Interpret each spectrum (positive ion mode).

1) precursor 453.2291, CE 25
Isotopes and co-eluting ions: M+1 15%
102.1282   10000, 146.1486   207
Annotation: By mass alone: 102.1282 C6H16N+. Tentative formulas, best first: C28H29N4O2+ (64% of fragment height). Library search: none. Retention 18.7 min.

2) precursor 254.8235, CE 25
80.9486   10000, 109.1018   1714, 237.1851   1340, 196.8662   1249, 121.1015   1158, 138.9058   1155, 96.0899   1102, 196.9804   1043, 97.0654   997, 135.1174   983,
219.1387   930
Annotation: Reads as salt cluster ion (Cl4Na5+). The spectrum may be mixed. Retention 18.9 min.

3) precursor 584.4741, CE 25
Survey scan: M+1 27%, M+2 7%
89.0604   10000 [C4H9O2+], 133.0861   7510 [C6H13O3+], 177.1119   3657, 311.2941   2700, 152.0279   1781
Annotation: [M+NH4]+ of C30H62O9; a weak lead is CCCCCCCCCCCCCCOCCOCCOCCOCCOCCOCCOCCOCCO or something close to it. Retention 19.4 min.
Chance of each structure for C30H62O9 [M+NH4]+: CCCCCCCCCCCCCCOCCOCCOCCOCCOCCOCCOCCOCCO, p=42% | CCCCCCCCOCCOCCOCCOCCOCCOCCOCCOCCOCCCCCC, p=7% | CCCCCCCOCCOCCOCCOCCOCCOCCOCCOCCOCCCCCCC, p=5% | CCCCCCCCOCCOCCOCCOCCOCCOCCOCCOOCCCCCCCC, p=3% | other, p=43%

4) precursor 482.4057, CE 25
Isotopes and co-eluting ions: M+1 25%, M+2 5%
89.0604   10000, 133.0863   9243, 283.1761   8223 [C12H27O7+], 177.1128   2644, 239.1497   1213 [C10H23O6+], 126.9525   876
Annotation: C25H56NO7+; most likely C25H52O7 as [M+NH4]+. No structure assigned. Likely class: Organooxygen compounds. Retention 19.6 min.
Chance of each structure for C25H52O7 [M+NH4]+: CCCCCCCCCCCCCOCCOCCOCCOCCOCCOCCO, p=16% | CCCCCCCCCCCC(C)OCCOCCOCCOCCOCCOCCO (in silico), p=8% | other, p=76%

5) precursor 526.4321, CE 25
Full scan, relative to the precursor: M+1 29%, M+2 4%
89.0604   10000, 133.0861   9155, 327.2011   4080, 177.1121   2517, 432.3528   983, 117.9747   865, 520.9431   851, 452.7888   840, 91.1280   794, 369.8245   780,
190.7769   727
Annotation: Tentative composition C27H60NO8+. The call may need more than this one scan. Retention 19.7 min.
Chance of each structure for C27H56O8 [M+NH4]+: CCCCCCCCCCCCCOCCOCCOCCOCCOCCOCCOCCO, p=11% | CC(C)CCCCCCCCCCOCCOCCOCCOCCOCCOCCOCCO, p=9% | other, p=80%

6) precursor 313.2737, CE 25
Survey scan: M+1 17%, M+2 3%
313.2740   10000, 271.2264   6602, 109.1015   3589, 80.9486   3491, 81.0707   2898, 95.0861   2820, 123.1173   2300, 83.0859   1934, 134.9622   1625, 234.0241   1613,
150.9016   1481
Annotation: Tentative composition C19H37O3+. Retention 20.0 min.

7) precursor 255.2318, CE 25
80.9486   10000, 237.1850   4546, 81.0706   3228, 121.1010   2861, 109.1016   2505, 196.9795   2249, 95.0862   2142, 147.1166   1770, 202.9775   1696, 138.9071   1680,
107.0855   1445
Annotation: Composition C16H31O2+; not identified further. Much of the strong signal is not assigned to this ion. The spectrum may be mixed. Retention 20.3 min.

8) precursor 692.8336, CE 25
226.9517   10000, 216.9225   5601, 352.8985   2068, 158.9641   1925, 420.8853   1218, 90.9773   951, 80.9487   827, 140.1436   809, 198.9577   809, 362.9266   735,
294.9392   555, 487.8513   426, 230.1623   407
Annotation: Likely inorganic or metal-containing ion. Retention 20.5 min.

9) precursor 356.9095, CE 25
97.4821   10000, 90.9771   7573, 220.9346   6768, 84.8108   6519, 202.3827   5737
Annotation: Likely inorganic or metal-containing ion. Retention 21.7 min.

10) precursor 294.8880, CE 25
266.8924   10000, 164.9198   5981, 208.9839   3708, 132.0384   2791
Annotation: Likely inorganic or metal-containing ion. The spectrum may be mixed. Retention 22.6 min.

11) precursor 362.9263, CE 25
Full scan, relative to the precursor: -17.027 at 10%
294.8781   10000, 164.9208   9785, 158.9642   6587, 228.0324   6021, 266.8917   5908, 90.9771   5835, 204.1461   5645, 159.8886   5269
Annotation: Likely inorganic or metal-containing ion. Retention 24.0 min.

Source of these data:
Source: Homo sapiens
Instrument: Thermo Q Exactive Orbitrap
This injection: a blank or control run
Genotype: control shRNA (shNC)
Medium: DMEM with 10% fetal bovine serum
Strain: RCC4
Extract: methanol-chloroform lipid extraction
Material: renal cancer cells
Method: positive ion mode
Title: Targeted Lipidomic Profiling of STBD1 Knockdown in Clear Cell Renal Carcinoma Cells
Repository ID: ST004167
